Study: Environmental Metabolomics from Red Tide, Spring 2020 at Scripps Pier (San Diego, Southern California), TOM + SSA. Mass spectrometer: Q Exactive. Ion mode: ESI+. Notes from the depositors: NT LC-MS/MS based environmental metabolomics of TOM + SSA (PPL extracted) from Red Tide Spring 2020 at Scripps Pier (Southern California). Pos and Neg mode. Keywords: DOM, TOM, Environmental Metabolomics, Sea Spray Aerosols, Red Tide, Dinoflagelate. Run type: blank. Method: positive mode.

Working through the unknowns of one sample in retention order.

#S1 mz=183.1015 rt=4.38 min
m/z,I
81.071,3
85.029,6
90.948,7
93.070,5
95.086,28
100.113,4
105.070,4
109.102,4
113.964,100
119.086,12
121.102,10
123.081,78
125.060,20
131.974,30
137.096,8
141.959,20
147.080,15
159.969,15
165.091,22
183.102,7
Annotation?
Precursor loses H2O to 165.091, 2 H2O to 147.080, C2H4O2 to 123.081, CH2O2 + H2O to 119.086. C10H15O3+; most likely C10H14O3 as [M+H]+. No structure assigned.

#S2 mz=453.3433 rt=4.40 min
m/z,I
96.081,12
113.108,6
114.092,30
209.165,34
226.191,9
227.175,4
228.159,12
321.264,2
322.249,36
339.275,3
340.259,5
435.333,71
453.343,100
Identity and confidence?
Ion formula C24H45N4O4+; adduct and structure open.

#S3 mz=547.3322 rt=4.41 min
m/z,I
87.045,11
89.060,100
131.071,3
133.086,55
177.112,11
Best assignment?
Likely dodecaethylene glycol, OCCOCCOCCOCCOCCOCCOCCOCCOCCOCCOCCOCCO (C24H50O13, [M+H]+). Likely class: Organooxygen compounds.
Ranked candidates for C24H50O13 [M+H]+: dodecaethylene glycol, OCCOCCOCCOCCOCCOCCOCCOCCOCCOCCOCCOCCO 0.84; not listed 0.16

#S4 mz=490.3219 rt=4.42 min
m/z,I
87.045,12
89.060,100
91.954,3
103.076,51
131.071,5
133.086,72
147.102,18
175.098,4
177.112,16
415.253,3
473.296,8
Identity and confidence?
Likely COCCOCCOCCOCCOCCOCCOCCOCCOCCOCCO (C21H44O11, [M+NH4]+). Likely class: Organooxygen compounds.
Ranked candidates for C21H44O11 [M+NH4]+: COCCOCCOCCOCCOCCOCCOCCOCCOCCOCCO 0.75; not listed 0.25

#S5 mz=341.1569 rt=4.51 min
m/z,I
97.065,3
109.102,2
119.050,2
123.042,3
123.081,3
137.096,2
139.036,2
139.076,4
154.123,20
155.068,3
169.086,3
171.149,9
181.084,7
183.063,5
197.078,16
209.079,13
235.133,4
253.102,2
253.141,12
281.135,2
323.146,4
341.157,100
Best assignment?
Precursor loses H2O to 323.146. Ion formula probably C15H26NaO7+.

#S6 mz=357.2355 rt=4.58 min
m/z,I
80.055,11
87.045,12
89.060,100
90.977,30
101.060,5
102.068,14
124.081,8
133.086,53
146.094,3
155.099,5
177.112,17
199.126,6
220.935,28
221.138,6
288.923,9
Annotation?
Small ions: 133.086 C6H13O3+, 89.060 C4H9O2+, 87.045 C4H7O2+.

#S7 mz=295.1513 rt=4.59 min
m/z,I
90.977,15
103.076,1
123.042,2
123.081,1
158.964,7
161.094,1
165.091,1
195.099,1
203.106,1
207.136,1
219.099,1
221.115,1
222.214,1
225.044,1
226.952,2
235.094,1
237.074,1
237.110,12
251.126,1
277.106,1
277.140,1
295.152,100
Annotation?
Ion formula C14H24NaO5+; adduct and structure open. This ion alone may not settle the call.

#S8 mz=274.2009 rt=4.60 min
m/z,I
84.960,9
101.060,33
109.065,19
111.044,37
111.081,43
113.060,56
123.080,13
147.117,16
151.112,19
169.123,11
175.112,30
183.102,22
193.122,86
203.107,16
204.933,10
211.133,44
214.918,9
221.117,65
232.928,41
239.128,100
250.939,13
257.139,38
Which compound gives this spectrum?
C14H28NO4+; most likely C14H24O4 as [M+NH4]+. No structure assigned.

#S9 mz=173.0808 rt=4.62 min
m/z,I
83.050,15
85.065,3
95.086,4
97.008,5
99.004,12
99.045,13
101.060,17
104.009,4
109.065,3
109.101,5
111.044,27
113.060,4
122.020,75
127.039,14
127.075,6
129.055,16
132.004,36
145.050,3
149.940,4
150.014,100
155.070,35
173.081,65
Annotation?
Precursor loses H2O to 155.070, C2H6O to 127.039. Ion formula C8H13O4+; adduct and structure open. Possibly formed in the source. Some main peaks are unassigned, so the spectrum may be mixed.

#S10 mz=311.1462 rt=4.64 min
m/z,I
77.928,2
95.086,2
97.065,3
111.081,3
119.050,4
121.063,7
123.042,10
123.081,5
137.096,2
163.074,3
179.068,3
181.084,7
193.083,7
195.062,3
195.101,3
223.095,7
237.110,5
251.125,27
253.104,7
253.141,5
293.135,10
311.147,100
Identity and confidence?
Precursor loses C2H4O2 to 251.125. C14H24NaO6+; most likely C14H24O6 as [M+Na]+. No structure assigned.

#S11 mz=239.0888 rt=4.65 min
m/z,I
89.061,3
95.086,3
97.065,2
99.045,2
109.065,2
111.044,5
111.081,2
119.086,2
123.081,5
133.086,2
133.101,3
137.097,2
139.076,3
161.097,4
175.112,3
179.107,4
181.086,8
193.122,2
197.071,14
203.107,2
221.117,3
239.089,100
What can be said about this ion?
C10H16NaO5+; most likely C10H16O5 as [M+Na]+. No structure assigned. This scan alone may not settle the call.

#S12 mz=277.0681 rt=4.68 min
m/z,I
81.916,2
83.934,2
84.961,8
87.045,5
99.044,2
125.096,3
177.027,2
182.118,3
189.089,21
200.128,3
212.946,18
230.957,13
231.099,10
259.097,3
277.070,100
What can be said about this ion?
Small ions: 125.096 C8H13O+, 99.044 C5H7O2+.

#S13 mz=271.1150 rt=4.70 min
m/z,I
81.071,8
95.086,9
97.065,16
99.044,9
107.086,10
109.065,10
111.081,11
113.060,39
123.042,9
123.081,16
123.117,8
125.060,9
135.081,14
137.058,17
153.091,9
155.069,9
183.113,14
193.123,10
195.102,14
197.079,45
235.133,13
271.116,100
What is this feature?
Ion formula probably C11H20NaO6+. This ion alone may not settle the call.

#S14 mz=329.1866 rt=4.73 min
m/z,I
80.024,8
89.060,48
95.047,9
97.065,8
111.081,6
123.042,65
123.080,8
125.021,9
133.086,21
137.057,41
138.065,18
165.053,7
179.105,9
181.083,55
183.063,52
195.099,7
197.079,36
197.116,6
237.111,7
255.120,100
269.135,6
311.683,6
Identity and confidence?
Small ions: 133.086 C6H13O3+, 123.080 C8H11O+, 111.081 C7H11O+, 97.065 C6H9O+, 89.060 C4H9O2+.

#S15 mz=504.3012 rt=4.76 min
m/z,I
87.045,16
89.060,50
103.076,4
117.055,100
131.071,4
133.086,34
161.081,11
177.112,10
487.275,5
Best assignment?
Likely COC(=O)COCCOCCOCCOCCOCCOCCOCCOCCOCCO (C21H42O12, [M+NH4]+).
Ranked candidates for C21H42O12 [M+NH4]+: COC(=O)COCCOCCOCCOCCOCCOCCOCCOCCOCCO 0.78; not listed 0.22

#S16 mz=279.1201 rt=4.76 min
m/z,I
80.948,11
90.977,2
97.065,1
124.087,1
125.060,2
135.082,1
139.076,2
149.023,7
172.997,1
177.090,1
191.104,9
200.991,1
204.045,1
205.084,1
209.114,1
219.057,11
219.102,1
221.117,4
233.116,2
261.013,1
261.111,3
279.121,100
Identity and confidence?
Precursor loses H2O to 261.111, CH2O2 to 233.116. Ion formula C13H20NaO5+; adduct and structure open. This scan alone may not settle the call.

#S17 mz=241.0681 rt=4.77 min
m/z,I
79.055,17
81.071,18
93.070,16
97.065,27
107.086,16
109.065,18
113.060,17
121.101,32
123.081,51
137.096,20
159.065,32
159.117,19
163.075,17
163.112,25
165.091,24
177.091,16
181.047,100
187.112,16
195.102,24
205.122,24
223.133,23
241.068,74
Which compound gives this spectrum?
Precursor loses C2H4O2 to 181.047. Ion formula probably C9H14NaO6+.
Ranked candidates for C9H14O6 [M+Na]+: triacetin, CC(=O)OCC(COC(C)=O)OC(C)=O 0.25; 3-acetyloxy-2-(acetyloxymethyl)-2-methylpropanoic acid, CC(=O)OCC(C)(COC(C)=O)C(=O)O 0.11; not listed 0.64

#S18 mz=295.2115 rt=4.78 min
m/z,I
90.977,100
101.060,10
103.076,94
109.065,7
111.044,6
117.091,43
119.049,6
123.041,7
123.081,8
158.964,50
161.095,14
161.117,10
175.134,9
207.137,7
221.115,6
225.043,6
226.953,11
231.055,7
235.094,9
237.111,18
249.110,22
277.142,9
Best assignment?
C14H31O6+; most likely C14H30O6 as [M+H]+. No structure assigned.

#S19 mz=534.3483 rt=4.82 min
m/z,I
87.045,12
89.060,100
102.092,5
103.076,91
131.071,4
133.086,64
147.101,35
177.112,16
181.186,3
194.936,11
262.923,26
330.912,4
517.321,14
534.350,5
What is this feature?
Likely COCCOCCOCCOCCOCCOCCOCCOCCOCCOCCOCCO (C23H48O12, [M+NH4]+).
Ranked candidates for C23H48O12 [M+NH4]+: COCCOCCOCCOCCOCCOCCOCCOCCOCCOCCOCCO 0.76; not listed 0.24

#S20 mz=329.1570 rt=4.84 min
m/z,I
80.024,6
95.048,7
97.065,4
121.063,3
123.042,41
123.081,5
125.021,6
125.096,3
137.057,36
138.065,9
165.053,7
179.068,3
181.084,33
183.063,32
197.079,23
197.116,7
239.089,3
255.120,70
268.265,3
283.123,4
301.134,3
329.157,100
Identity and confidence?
C14H26NaO7+; most likely C14H26O7 as [M+Na]+. No structure assigned.

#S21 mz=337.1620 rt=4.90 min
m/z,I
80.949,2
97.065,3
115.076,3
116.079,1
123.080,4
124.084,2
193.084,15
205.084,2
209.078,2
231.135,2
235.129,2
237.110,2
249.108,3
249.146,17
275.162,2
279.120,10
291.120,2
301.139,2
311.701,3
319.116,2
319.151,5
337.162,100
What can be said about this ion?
Precursor loses C2H6O to 291.120. C16H26NaO6+; most likely C16H26O6 as [M+Na]+. No structure assigned.

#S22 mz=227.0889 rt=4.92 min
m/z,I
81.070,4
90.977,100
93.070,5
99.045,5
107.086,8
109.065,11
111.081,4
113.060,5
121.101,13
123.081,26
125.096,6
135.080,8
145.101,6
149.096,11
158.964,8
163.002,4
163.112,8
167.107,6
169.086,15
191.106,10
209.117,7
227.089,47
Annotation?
Ion formula probably C9H16NaO5+. The call may need more than this one scan.
